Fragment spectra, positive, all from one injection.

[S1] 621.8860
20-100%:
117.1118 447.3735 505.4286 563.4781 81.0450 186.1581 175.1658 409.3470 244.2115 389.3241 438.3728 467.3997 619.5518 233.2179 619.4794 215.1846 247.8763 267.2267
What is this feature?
Low-mass fragments fit 81.0450 C4H5N2+. Formula: undetermined. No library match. tR 9.6 min.

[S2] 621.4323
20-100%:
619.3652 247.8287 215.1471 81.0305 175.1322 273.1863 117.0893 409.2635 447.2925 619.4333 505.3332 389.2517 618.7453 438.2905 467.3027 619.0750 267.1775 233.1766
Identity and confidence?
Formula: undetermined. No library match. tR 9.5 min.

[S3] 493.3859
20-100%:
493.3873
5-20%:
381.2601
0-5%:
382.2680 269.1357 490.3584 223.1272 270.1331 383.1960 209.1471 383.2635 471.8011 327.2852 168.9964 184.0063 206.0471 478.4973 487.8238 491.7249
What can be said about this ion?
Ion C28H54NaO5+, likely [M+Na]+ of C28H54O5; structure open. A better scan would help confirm this. Estimated probability 0.78. tR 9.5 min.
Fragment ions: m/z 269.1357 C12H22NaO5+ | m/z 381.2601 C20H38NaO5+ (loss of C8H16) | m/z 493.3873 C28H54NaO5+ (precursor)
Possible structures for C28H54O5 [M+Na]+ (probability): 2-ethylhexyl 6-[6-(2-ethylhexoxy)-6-oxohexoxy]hexanoate, CCCCC(CC)COC(=O)CCCCCOCCCCCC(=O)OCC(CC)CCCC, p=0.17 | something else, p=0.83

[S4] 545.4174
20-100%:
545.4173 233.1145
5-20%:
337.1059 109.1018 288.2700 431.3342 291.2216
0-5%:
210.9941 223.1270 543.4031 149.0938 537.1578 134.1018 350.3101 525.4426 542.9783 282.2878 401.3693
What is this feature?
Best ion formula, uncertain: C34H57O5+. A better scan would help confirm this. tR 9.3 min.

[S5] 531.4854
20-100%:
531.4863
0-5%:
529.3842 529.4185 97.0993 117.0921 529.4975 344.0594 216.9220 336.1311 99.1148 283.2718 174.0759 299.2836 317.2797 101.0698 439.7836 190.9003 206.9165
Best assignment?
Best ion formula, uncertain: C32H64N2NaO2+. This ion alone may not settle the call. tR 9.7 min.

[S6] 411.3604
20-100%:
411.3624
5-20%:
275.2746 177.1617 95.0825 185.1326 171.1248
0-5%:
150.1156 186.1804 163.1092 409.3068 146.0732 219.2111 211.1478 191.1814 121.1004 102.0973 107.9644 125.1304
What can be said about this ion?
Best ion formula, uncertain: C29H47O+. A better scan would help confirm this. tR 9.6 min.

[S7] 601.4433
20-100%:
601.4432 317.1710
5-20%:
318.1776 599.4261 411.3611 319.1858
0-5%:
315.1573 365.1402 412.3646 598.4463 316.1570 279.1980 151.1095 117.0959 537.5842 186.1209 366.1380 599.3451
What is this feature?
Best ion formula, uncertain: C37H61O6+. A better scan would help confirm this. tR 9.2 min.

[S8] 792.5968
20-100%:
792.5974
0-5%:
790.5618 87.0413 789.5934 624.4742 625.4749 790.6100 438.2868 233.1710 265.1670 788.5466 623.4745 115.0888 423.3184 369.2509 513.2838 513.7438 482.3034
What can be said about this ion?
Best ion formula, uncertain: C44H83NNaO9+. This ion alone may not settle the call. tR 9.7 min.

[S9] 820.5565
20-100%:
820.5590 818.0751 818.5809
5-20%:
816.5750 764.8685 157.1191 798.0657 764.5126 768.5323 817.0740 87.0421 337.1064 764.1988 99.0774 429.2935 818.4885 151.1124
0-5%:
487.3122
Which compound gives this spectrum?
Low-mass fragments fit 151.1124 C10H15O+. Formula: undetermined. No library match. tR 9.6 min.

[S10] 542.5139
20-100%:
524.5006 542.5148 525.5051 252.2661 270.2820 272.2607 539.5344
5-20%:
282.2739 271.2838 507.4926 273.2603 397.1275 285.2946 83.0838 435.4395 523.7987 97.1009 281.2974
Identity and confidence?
Probably Cer 33:0;O3, C33H67NO4, as [M+H]+. tR 9.4 min.

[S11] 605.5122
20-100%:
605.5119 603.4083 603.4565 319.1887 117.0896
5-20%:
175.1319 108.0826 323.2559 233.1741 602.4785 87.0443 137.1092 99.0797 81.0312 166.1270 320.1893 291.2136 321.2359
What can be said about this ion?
Ion formula C36H70NaO5+; adduct and structure open. This ion alone may not settle the call. tR 9.6 min.

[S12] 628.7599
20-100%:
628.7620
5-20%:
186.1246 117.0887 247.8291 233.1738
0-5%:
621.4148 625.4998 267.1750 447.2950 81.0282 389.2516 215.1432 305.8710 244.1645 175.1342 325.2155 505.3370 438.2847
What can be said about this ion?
Likely inorganic or metal-containing ion. A better scan would help confirm this. Estimated probability 0.70. tR 9.5 min.

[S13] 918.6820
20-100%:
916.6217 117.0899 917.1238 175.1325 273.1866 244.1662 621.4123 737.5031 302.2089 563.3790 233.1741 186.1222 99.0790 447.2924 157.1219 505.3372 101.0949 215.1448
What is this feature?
Formula: undetermined. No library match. tR 9.6 min.

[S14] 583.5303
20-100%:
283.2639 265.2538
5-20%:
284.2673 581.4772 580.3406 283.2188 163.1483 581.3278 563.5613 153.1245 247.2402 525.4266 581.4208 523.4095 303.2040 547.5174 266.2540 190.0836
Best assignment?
Best ion formula, uncertain: C36H71O5+. Estimated probability 0.87. tR 9.6 min.
Fragment ions: m/z 163.1483 C12H19+ | m/z 265.2538 C18H33O+ | m/z 283.2639 C18H35O2+
Possible structures for C36H70O5 [M+H]+ (probability): 12-(7-hydroxyoctadecanoyloxy)octadecanoic acid, CCCCCCCCCCCC(O)CCCCCC(=O)OC(CCCCCC)CCCCCCCCCCC(=O)O, p=0.10 | 12-(12-hydroxyoctadecanoyloxy)octadecanoic acid, CCCCCCC(O)CCCCCCCCCCC(=O)OC(CCCCCC)CCCCCCCCCCC(=O)O, p=0.07 | something else, p=0.83

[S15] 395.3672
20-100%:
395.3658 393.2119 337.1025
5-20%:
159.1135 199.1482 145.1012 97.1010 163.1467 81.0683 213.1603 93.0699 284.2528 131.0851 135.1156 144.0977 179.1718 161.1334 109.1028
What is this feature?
Best ion formula, uncertain: C29H47+. A better scan would help confirm this. tR 9.3 min.

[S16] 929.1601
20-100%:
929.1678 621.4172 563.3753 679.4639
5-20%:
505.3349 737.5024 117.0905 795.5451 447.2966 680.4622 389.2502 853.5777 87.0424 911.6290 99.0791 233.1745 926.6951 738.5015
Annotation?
Formula: undetermined. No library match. tR 9.6 min.

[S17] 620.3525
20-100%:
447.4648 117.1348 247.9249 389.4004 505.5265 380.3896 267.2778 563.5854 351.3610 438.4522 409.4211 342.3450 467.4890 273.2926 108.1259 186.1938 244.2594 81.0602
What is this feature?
Formula: undetermined. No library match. tR 9.6 min.

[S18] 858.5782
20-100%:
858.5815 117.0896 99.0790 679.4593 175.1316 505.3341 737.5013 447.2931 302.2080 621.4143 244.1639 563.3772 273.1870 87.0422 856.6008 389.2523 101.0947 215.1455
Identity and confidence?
Formula: undetermined. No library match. tR 9.2 min.

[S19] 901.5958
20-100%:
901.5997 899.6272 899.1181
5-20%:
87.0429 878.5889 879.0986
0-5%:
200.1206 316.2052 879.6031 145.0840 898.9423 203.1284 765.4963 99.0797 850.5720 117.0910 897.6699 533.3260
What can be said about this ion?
Low-mass fragments fit 117.0910 C6H13O2+. Formula: undetermined. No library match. tR 9.5 min.

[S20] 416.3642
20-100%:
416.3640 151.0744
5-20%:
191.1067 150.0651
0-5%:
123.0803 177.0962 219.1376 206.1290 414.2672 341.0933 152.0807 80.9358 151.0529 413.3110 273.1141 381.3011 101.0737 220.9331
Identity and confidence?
Candidate ion formulas, none certain: C26H46N3O+ (46% of fragment height); C24H51NO2P+ (43% of fragment height). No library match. tR 9.4 min.

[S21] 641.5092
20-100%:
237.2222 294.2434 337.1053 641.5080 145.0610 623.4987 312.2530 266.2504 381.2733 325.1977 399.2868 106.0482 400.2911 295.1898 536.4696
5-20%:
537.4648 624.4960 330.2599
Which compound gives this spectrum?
Ion C36H69N2O7+, likely [M+H]+ of C36H68N2O7; structure open. Likely class: Carboxylic acids and derivatives. Estimated probability 0.94. tR 9.2 min.
Fragment ions: m/z 145.0610 C5H9N2O3+ | m/z 237.2222 C16H29O+ | m/z 294.2434 C18H32NO2+ | m/z 295.1898 C17H27O4+ | m/z 312.2530 C18H34NO3+ | m/z 325.1977 C13H29N2O7+ | m/z 381.2733 C21H37N2O4+ | m/z 399.2868 C21H39N2O5+ | m/z 536.4696 C33H62NO4+ (loss of C3H7NO3) | m/z 537.4648 C32H61N2O4+ (loss of C4H8O3) | m/z 623.4987 C36H67N2O6+ (loss of H2O) | m/z 641.5080 C36H69N2O7+ (precursor)
Possible structures for C36H68N2O7 [M+H]+ (probability): Topostin D (D640), CCCCCCCCCCCCCC(CC(=O)NCC(=O)NC(CO)C(=O)O)OC(=O)CCCCCCCCCCCC(C)C, p=0.14 | CC(C)CCCCCCCCCCCC(=O)OC(CCCCCCCCCCC(C)C)CC(=O)NCC(=O)NC(CO)C(=O)O, p=0.14 | NAGlySer 15:0/16:0, CCCCCCCCCCCCCCC(=O)OC(CCCCCCCC)CCCCCCC(=O)NCC(=O)NC(CO)C(=O)O, p=0.04 | something else, p=0.68

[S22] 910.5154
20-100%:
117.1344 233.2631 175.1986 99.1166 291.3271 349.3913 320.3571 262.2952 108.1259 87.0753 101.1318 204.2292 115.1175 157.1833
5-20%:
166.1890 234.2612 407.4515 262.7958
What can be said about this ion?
Low-mass fragments fit 101.1318 C7H17+, 99.1166 C7H15+. Formula: undetermined. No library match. tR 9.6 min.

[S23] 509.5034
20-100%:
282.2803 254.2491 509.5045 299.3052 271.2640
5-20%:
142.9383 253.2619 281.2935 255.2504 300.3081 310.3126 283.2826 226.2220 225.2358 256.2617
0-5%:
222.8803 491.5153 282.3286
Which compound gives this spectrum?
Ion formula C32H65N2O2+; adduct and structure open. A better scan would help confirm this. tR 9.7 min.

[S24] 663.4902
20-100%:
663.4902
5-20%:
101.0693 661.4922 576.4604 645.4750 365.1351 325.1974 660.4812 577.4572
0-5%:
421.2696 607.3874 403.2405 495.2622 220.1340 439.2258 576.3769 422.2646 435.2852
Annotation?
Best ion formula, uncertain: C36H68N2NaO7+. A better scan would help confirm this. tR 9.2 min.

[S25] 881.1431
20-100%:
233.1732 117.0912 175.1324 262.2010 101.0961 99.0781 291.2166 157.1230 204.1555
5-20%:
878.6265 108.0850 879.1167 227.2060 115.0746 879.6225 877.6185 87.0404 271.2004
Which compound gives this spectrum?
Low-mass fragments fit 157.1230 C9H17O2+, 117.0912 C6H13O2+, 101.0961 C6H13O+. Formula: undetermined. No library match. tR 9.3 min.

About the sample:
Source: Homo sapiens
Acquired on: maXis
Study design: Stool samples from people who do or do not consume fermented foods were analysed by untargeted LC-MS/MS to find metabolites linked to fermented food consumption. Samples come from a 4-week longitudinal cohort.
Material: feces
Project: Danone fermentation study
